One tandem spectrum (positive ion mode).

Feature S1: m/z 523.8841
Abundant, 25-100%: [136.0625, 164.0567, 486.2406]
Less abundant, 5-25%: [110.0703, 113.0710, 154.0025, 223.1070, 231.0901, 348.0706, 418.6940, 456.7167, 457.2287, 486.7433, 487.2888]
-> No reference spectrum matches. No formula scored well. Low-mass fragments fit 113.0710 C5H9N2O+. Observed at 2.6 min.

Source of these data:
Sample origin: Mus musculus
Instrument: impact
Health: healthy
Method: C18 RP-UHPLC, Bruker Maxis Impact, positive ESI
Extract: methanol-water (1:1)
Material: caecum tissue
Title: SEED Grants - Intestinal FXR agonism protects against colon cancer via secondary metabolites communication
